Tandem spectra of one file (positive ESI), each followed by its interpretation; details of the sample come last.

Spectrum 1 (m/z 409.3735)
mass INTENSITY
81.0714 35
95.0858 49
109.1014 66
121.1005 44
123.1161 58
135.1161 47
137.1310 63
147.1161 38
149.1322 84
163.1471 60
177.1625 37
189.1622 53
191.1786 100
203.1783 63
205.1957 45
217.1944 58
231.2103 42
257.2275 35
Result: Fragments with one fitting formula: 109.1014 C8H13+, 81.0714 C6H9+. RT = 978 s

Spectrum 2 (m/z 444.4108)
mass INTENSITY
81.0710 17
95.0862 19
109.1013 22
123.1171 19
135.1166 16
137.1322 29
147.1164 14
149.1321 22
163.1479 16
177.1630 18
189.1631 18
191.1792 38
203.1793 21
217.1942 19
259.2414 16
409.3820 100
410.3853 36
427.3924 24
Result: Fragments with one fitting formula: 123.1171 C9H15+, 95.0862 C7H11+, 81.0710 C6H9+. RT = 979 s

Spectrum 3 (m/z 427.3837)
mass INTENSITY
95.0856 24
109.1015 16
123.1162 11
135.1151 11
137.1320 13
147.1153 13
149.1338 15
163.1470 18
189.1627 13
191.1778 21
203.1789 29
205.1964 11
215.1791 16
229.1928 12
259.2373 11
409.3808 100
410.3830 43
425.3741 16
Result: Fragments with one fitting formula: 149.1338 C11H17+, 109.1015 C8H13+. RT = 980 s

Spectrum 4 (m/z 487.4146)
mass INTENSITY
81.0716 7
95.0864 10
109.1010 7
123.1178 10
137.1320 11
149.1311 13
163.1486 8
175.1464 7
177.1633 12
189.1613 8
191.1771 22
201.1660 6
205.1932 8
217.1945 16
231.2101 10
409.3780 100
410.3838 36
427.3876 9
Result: Likely formula C32H54O3 ([M+H]+, ion C32H55O3+). Estimated probability 0.76. RT = 980 s.
Fragment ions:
  m/z 427.3876 C30H51O+ loss of C2H4O2
  m/z 409.3780 C30H49+ loss of C2H6O3
  m/z 231.2101 C17H27+
  m/z 217.1945 C16H25+
  m/z 205.1932 C15H25+
  m/z 191.1771 C14H23+
  m/z 189.1613 C14H21+
  m/z 177.1633 C13H21+
  m/z 175.1464 C13H19+
  m/z 163.1486 C12H19+
  m/z 149.1311 C11H17+
  m/z 137.1320 C10H17+
  m/z 123.1178 C9H15+
  m/z 109.1010 C8H13+
  m/z 95.0864 C7H11+

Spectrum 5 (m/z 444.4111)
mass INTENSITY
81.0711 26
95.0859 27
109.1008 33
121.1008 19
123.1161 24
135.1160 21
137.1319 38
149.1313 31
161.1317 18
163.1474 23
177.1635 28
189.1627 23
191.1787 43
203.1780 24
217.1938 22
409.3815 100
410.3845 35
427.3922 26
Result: Fragments with one fitting formula: 95.0859 C7H11+, 81.0711 C6H9+. RT = 980 s

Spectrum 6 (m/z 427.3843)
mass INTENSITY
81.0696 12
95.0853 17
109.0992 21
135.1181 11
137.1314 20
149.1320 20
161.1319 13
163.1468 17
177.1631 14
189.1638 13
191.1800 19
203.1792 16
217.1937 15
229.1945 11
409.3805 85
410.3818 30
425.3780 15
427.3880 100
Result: Fragments with one fitting formula: 135.1181 C10H15+. Tentative formulas, best first: C25H51N2O3+ 0.21. RT = 981 s

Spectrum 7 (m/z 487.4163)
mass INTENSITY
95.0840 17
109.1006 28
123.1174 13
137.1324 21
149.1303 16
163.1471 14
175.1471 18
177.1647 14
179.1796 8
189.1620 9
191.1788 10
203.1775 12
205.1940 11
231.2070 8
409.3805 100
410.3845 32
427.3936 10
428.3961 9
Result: Likely formula C32H54O3 ([M+H]+, ion C32H55O3+). Estimated probability 0.75. RT = 981 s.
Fragment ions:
  m/z 427.3936 C30H51O+ loss of C2H4O2
  m/z 409.3805 C30H49+ loss of C2H6O3
  m/z 205.1940 C15H25+
  m/z 203.1775 C15H23+
  m/z 191.1788 C14H23+
  m/z 189.1620 C14H21+
  m/z 179.1796 C13H23+
  m/z 177.1647 C13H21+
  m/z 175.1471 C13H19+
  m/z 163.1471 C12H19+
  m/z 149.1303 C11H17+
  m/z 137.1324 C10H17+
  m/z 123.1174 C9H15+
  m/z 109.1006 C8H13+
  m/z 95.0840 C7H11+

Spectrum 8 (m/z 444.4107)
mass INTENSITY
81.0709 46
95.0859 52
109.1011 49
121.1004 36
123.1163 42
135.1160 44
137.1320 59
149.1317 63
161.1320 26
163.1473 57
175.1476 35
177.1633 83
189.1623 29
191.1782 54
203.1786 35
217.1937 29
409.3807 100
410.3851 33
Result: Fragments with one fitting formula: 95.0859 C7H11+, 81.0709 C6H9+. RT = 981 s

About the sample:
Source given for the study: eudicotyledons
Mass spectrometer: Maxis II q-TOF
Preparation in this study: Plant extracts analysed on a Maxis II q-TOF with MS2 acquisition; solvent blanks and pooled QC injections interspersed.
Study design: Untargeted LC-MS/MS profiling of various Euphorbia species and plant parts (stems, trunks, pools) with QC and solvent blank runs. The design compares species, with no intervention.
Sample: material: stem
Title: Various plant parts
Accession: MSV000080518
